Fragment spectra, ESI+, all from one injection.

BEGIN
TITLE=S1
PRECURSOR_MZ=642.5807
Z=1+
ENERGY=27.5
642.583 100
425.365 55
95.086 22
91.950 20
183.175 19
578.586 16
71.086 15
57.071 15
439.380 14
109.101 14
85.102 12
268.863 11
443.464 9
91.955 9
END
Fragments with one fitting formula: 109.101 C8H13+, 95.086 C7H11+, 85.102 C6H13+, 71.086 C5H11+, 57.071 C4H9+. tR 15.6 min.

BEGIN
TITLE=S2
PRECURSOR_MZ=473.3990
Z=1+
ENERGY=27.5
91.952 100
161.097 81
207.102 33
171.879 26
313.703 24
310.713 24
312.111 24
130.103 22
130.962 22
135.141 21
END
Tentative composition C31H53O3+. A better scan would help confirm this. Much of the strong signal is not assigned to this ion. tR 15.5 min.

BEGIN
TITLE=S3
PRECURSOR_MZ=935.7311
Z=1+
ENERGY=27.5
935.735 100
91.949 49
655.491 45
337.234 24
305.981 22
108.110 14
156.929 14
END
Tentative composition C57H100NaO8+. A better scan would help confirm this. tR 15.6 min.

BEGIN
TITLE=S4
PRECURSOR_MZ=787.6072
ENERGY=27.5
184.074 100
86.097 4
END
Tentative composition C44H85NO8P+. Class: Glycerophospholipids. The selected precursor is its M+1 isotope peak. Estimated probability 0.88. The spectrum may be mixed. tR 15.5 min.

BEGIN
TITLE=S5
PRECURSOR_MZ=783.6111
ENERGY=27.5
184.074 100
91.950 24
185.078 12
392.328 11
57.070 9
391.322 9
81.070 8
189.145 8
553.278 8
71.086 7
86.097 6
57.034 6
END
Composition C45H85NO7P+; not identified further. Class: Glycerophospholipids. The selected precursor is its M+1 isotope peak. Estimated probability 0.94. tR 15.5 min.

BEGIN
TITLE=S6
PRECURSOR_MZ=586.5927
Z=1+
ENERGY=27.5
264.270 100 [C18H34N+]
91.949 6
430.809 4
198.126 4
END
Tentative composition C40H76NO+. Estimated probability 0.59. tR 15.6 min.

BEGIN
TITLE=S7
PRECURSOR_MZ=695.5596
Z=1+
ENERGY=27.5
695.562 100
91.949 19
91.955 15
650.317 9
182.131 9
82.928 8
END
Reads as inorganic or metal-containing ion. Estimated probability 0.65. tR 15.6 min.

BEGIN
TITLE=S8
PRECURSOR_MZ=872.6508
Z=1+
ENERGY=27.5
91.949 100
689.585 89
146.982 81 [C2H5NaO4P+]
813.574 79 [C47H83NaO7P+]
71.086 35 [C5H11+]
85.101 27 [C6H13+]
194.774 27
573.911 27
132.076 27
441.471 26 [C29H61O2+]
86.097 25 [C5H12N+]
63.965 21
END
Tentative composition C50H92NNaO7P+. Estimated probability 0.65. tR 15.5 min.

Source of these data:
Instrument: Thermo Q Exactive Orbitrap
Study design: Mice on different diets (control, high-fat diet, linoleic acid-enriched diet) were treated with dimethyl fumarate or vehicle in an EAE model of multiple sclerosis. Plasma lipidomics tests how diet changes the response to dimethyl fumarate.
Run type: pooled QC
Sample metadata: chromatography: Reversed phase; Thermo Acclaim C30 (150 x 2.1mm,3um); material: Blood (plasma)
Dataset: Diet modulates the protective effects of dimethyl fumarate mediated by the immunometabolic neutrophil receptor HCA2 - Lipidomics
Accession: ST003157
